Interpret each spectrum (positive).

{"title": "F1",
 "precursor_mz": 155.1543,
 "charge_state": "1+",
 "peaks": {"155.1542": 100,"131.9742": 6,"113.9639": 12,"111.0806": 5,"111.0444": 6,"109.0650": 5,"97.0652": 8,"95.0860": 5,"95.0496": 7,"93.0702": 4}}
Ion formula probably C9H19N2+. Another ion of the same compound would help confirm this. Eluted at 47 s.

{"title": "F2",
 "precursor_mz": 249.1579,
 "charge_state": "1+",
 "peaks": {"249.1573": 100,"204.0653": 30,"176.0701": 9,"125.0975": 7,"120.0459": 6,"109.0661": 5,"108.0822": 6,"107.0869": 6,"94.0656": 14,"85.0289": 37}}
Ion formula probably C12H22N2NaO2+. Another ion of the same compound would help confirm this. Eluted at 48 s.

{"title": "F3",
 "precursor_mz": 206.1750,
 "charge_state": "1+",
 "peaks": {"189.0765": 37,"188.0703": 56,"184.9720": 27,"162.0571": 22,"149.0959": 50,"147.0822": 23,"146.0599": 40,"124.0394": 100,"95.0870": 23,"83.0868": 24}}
Ion formula probably C10H24NO3+. Some main peaks are unassigned, so the spectrum may be mixed. Eluted at 48 s.

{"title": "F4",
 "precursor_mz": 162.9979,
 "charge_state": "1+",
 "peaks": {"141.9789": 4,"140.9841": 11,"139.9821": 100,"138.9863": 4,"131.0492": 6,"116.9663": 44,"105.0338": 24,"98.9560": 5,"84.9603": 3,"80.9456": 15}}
Reads as inorganic or metal-containing ion. Eluted at 50 s.

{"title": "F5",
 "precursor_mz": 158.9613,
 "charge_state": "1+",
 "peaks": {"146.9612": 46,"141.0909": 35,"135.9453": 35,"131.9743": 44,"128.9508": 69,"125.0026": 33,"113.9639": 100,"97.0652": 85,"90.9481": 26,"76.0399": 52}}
Likely iron adduct ion: FeC3H5NO3+. Eluted at 51 s.

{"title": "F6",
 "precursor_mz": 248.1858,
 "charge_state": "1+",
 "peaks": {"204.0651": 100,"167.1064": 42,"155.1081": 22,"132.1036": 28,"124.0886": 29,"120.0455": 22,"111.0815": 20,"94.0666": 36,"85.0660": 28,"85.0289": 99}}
Ion formula probably C12H26NO4+. A better scan would help confirm this. Eluted at 51 s.

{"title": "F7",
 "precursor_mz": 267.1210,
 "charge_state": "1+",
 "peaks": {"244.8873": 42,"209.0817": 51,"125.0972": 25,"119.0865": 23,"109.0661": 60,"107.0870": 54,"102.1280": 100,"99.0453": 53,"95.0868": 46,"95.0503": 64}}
Fragments with one fitting formula: 102.1280 C6H16N+. Eluted at 53 s.

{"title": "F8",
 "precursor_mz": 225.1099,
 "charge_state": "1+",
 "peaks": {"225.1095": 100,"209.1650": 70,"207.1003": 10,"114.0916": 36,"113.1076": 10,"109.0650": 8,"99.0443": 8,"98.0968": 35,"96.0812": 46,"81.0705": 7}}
Ion formula probably C10H18NaO4+. Some main peaks are unassigned, so the spectrum may be mixed. Eluted at 53 s.

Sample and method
Study organism: Bike
Acquired on: Q Exactive
Study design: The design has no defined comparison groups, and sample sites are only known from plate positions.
Preparation in this study: Surfaces swabbed with prewashed 50% ethanol swabs; data-dependent MS/MS on a Q Exactive.
Sample metadata: material: swab of bike, helmet or lock surface; setting: bike and helmet surfaces; extract: 50% ethanol swab
Dataset: Wide MS Course Human Habitat Group 1
MassIVE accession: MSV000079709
